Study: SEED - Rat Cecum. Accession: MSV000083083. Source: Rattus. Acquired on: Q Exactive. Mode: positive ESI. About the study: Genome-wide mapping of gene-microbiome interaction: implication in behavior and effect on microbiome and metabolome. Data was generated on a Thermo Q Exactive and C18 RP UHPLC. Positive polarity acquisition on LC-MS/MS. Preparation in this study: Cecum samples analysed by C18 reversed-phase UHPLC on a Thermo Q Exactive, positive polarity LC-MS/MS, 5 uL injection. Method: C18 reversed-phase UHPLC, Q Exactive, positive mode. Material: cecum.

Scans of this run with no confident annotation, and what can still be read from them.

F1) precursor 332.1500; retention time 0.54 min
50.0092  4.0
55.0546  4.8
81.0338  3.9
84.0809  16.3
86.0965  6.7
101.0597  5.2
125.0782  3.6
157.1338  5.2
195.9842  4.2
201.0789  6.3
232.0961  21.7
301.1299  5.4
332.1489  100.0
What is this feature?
Tentative composition C18H22NO5+. This scan alone may not settle the call. Confidence 0.78.
Peaks:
  m/z 55.0546 C4H7+
  m/z 81.0338 C5H5O+
  m/z 84.0809 C5H10N+
  m/z 86.0965 C5H12N+
  m/z 101.0597 C5H9O2+
  m/z 201.0789 C12H11NO2+•
  m/z 232.0961 C13H14NO3+
  m/z 301.1299 C17H19NO4+•
  m/z 332.1489 C18H22NO5+ precursor
Structure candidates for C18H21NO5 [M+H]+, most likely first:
  Undulatine, COc1c2c(cc3c1OCO3)C13CCN(C2)C1CC(OC)C1OC13 (24%)
  not listed (76%)

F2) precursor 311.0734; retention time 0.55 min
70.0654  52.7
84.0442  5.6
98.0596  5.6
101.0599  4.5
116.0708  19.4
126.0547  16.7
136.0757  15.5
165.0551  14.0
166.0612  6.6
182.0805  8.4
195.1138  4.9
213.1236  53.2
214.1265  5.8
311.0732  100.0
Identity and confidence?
Small ions: 136.0757 C8H10NO+, 116.0708 C5H10NO2+, 101.0599 C5H9O2+, 84.0442 C4H6NO+, 70.0654 C4H8N+. Often a marker: 136.0757 (tyrosine immonium), 70.0654 (proline immonium); isomers are possible.

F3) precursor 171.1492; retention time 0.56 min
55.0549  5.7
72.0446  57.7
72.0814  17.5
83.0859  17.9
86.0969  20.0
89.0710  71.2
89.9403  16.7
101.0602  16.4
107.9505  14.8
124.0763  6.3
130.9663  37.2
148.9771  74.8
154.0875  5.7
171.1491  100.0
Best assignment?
Tentative composition C9H19N2O+. Confidence 0.86.
Peaks:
  m/z 55.0549 C4H7+
  m/z 72.0446 C3H6NO+ (C6H13N lost)
  m/z 72.0814 C4H10N+ (C5H9NO lost)
  m/z 83.0859 C6H11+ (C3H8N2O lost)
  m/z 86.0969 C5H12N+ (C4H7NO lost)
  m/z 89.0710 C3H9N2O+ (C6H10 lost)
  m/z 171.1491 C9H19N2O+ precursor

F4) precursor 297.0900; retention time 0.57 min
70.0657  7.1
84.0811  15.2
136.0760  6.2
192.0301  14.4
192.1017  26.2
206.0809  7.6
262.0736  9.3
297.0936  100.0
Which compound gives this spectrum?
Small ions: 136.0760 C8H10NO+, 84.0811 C5H10N+, 70.0657 C4H8N+. Often a marker: 136.0760 (tyrosine immonium), 84.0811 (lysine or pipecolate immonium), 70.0657 (proline immonium); isomers are possible.

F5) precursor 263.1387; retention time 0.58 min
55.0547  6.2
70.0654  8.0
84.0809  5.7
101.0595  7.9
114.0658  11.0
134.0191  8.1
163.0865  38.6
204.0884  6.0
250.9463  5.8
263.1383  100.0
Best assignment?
Ion formula C14H19N2O3+; adduct and structure open. This scan alone may not settle the call. Confidence 0.95.
Peaks:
  m/z 55.0547 C4H7+
  m/z 70.0654 C4H8N+
  m/z 84.0809 C5H10N+
  m/z 101.0595 C5H9O2+
  m/z 163.0865 C9H11N2O+
  m/z 204.0884 C11H12N2O2+•
  m/z 263.1383 C14H19N2O3+ precursor

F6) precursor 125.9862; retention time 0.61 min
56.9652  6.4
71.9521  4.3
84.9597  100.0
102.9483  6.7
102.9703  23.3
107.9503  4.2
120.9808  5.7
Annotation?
Probably not a sample metabolite as such: calcium adduct ion, CaC3H4NO2+. Confidence 0.65.

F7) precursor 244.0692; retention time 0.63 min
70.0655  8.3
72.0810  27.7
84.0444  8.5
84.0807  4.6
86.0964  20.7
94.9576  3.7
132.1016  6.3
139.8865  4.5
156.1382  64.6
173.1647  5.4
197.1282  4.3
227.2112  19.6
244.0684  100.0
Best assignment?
Tentative composition C10H11N3NaO3+. This ion alone may not settle the call.

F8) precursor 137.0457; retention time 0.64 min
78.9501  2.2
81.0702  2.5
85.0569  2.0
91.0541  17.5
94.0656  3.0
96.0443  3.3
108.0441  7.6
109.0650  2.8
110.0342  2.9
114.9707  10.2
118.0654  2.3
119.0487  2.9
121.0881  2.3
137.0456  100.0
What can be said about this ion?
Ion formula C5H5N4O+; adduct and structure open.

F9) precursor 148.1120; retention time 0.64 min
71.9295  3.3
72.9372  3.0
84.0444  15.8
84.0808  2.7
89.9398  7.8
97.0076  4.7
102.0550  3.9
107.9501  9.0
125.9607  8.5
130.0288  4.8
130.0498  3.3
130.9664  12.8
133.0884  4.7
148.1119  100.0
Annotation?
Ion formula C10H14N+; adduct and structure open. This ion alone may not settle the call.

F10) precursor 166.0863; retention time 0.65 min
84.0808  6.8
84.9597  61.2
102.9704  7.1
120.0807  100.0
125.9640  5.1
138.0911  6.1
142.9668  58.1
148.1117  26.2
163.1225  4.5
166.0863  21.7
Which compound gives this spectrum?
[M+H]+ of C9H11NO2, probably Phenylalanine, NC(Cc1ccccc1)C(=O)O. Some main peaks are unassigned, so the spectrum may be mixed.

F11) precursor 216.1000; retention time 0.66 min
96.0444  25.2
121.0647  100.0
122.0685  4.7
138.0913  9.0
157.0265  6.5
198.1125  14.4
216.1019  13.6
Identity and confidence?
C13H14NO2+; most likely C13H13NO2 as [M+H]+. No structure assigned. Confidence 0.86.
Peaks:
  m/z 96.0444 C5H6NO+
  m/z 121.0647 C8H9O+ (C5H5NO lost)
  m/z 216.1019 C13H14NO2+ precursor

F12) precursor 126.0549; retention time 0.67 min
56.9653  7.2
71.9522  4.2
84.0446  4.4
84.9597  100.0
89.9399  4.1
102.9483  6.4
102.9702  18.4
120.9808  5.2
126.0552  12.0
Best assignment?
Ion formula C6H8NO2+; adduct and structure open. This scan alone may not settle the call. Some main peaks are unassigned, so the spectrum may be mixed.

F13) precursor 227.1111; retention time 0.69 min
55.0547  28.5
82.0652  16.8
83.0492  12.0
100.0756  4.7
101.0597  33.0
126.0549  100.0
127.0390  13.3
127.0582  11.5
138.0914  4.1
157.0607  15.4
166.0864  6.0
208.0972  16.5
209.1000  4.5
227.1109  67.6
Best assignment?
C11H16NO4+; most likely C11H15NO4 as [M+H]+. No structure assigned. The selected precursor is its M+1 isotope peak. Confidence 0.87.

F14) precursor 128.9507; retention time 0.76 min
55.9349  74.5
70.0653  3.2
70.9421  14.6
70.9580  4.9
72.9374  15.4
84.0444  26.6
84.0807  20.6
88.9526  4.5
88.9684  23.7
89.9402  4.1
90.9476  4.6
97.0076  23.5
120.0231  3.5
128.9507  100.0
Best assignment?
Reads as inorganic or metal-containing ion. Confidence 0.80.

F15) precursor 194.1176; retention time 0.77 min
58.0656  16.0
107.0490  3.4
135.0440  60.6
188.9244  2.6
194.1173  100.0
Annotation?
Tentatively (4-carboxyphenyl)methyl-trimethylazanium, C[N+](C)(C)Cc1ccc(C(=O)O)cc1 (C11H16NO2, [M]+). Confidence 0.58.
Peaks:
  m/z 58.0656 C3H8N+
  m/z 107.0490 C7H7O+ (C4H9NO lost)
  m/z 135.0440 C8H7O2+ (C3H9N lost)
  m/z 194.1173 C11H16NO2+ precursor
Structure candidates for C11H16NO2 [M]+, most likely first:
  (4-carboxyphenyl)methyl-trimethylazanium, C[N+](C)(C)Cc1ccc(C(=O)O)cc1 (58%)
  (3-carboxyphenyl)methyl-trimethylazanium, C[N+](C)(C)Cc1cccc(C(=O)O)c1 (6%)
  not listed (36%)

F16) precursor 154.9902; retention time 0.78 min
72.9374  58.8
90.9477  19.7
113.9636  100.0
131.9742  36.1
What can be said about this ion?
Reads as inorganic or metal-containing ion. Confidence 0.80.

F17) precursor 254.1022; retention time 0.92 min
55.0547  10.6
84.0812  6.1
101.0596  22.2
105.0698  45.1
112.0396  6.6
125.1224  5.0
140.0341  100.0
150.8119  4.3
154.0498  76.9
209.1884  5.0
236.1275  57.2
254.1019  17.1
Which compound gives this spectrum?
C12H16NO5+; most likely C12H15NO5 as [M+H]+. No structure assigned. Confidence 0.81.
Peaks:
  m/z 55.0547 C4H7+
  m/z 84.0812 C5H10N+
  m/z 101.0596 C5H9O2+
  m/z 105.0698 C8H9+
  m/z 112.0396 C5H6NO2+
  m/z 140.0341 C6H6NO3+
  m/z 154.0498 C7H8NO3+
  m/z 254.1019 C12H16NO5+ precursor

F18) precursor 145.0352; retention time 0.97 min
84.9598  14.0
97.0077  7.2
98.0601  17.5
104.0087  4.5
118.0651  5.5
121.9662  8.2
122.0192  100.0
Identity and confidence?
Unknown.

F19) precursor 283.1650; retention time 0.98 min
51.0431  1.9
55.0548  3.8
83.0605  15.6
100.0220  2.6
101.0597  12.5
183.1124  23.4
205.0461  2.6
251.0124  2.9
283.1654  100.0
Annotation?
Tentative composition C14H23N2O4+. Confidence 0.62.
Peaks:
  m/z 55.0548 C4H7+
  m/z 83.0605 C4H7N2+
  m/z 101.0597 C5H9O2+
  m/z 183.1124 C9H15N2O2+
  m/z 283.1654 C14H23N2O4+ precursor
Structure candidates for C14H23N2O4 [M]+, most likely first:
  Cc1n(CCCCC(=O)O)cc[n+]1CCCCC(=O)O (in silico) (16%)
  not listed (84%)

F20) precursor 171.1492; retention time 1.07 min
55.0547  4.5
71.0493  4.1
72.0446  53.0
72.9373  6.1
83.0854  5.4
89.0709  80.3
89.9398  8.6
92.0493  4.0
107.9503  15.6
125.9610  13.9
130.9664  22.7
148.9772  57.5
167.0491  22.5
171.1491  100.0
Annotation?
Tentatively 3-Cyclohexyl-1,1-dimethylurea, CN(C)C(=O)NC1CCCCC1 (C9H18N2O, [M+H]+).

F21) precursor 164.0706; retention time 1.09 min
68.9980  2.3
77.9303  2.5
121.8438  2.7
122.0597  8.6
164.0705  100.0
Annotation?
C9H10NO2+; most likely C9H9NO2 as [M+H]+. No structure assigned. Confidence 0.90.
Peaks:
  m/z 68.9980 C3HO2+ (C6H9N lost)
  m/z 122.0597 C7H8NO+ (C2H2O lost)
  m/z 164.0705 C9H10NO2+ precursor
Structure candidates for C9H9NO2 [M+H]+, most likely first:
  7-Hydroxy-3,4-dihydrocarbostyril, O=C1CCc2ccc(O)cc2N1 (5%)
  O=C1CCc2cc(O)ccc2N1 (4%)
  6-methyl-3,4-dihydropyrano[3,2-b]pyridin-2-one, Cc1ccc2c(n1)CCC(=O)O2 (3%)
  not listed (88%)

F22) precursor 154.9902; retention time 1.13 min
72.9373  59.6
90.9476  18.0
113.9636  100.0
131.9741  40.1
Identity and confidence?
Reads as inorganic or metal-containing ion. Confidence 0.80.

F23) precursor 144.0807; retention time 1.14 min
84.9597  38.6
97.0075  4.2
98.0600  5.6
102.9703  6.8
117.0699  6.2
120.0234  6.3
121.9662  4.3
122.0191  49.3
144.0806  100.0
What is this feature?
Reads as inorganic or metal-containing ion. This scan alone may not settle the call. Confidence 0.77.

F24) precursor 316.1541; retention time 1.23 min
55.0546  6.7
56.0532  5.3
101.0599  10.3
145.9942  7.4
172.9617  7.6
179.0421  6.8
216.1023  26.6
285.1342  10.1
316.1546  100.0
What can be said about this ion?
Tentative composition C18H22NO4+. Confidence 0.88.
Peaks:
  m/z 55.0546 C4H7+
  m/z 101.0599 C5H9O2+
  m/z 216.1023 C13H14NO2+
  m/z 316.1546 C18H22NO4+ precursor

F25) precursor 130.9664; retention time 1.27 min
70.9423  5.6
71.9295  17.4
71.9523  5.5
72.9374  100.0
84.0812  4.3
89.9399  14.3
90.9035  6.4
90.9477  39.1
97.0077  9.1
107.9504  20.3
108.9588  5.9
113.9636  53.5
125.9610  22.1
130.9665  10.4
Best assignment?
Reads as inorganic or metal-containing ion. Confidence 0.80.

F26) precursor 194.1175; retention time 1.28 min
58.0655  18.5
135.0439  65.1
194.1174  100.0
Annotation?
Tentatively (4-carboxyphenyl)methyl-trimethylazanium, C[N+](C)(C)Cc1ccc(C(=O)O)cc1 (C11H16NO2, [M]+). Confidence 0.57.
Peaks:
  m/z 58.0655 C3H8N+
  m/z 135.0439 C8H7O2+ (C3H9N lost)
  m/z 194.1174 C11H16NO2+ precursor
Structure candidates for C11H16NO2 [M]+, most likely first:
  (4-carboxyphenyl)methyl-trimethylazanium, C[N+](C)(C)Cc1ccc(C(=O)O)cc1 (57%)
  (3-carboxyphenyl)methyl-trimethylazanium, C[N+](C)(C)Cc1cccc(C(=O)O)c1 (6%)
  not listed (37%)

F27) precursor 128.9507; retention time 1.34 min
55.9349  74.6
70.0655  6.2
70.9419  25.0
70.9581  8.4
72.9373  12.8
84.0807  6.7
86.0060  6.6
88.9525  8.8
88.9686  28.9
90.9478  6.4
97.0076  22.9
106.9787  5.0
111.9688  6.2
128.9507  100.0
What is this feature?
Reads as inorganic or metal-containing ion. Confidence 0.80.

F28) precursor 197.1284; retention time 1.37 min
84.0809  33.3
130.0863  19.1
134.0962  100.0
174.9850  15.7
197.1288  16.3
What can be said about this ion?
[M+H]+ of C10H16N2O2, probably alpha-Amino-1H-pyrrole-1-hexanoic acid, NC(CCCCn1cccc1)C(=O)O. Confidence 0.72.
Peaks:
  m/z 84.0809 C5H10N+
  m/z 130.0863 C6H12NO2+ (piece *CCCCC(N)C(=O)O)
  m/z 134.0962 C9H12N+ (CH5NO2 lost)
  m/z 197.1288 C10H17N2O2+ precursor
Structure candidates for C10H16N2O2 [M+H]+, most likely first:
  alpha-Amino-1H-pyrrole-1-hexanoic acid, NC(CCCCn1cccc1)C(=O)O (72%)
  not listed (28%)

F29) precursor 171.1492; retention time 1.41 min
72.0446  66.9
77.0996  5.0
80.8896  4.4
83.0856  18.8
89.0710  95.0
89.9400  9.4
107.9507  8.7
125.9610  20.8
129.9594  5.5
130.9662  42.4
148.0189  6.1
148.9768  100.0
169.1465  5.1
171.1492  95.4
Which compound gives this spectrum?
Tentative composition C9H19N2O+. Confidence 0.86.
Peaks:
  m/z 72.0446 C3H6NO+ (C6H13N lost)
  m/z 83.0856 C6H11+ (C3H8N2O lost)
  m/z 89.0710 C3H9N2O+ (C6H10 lost)
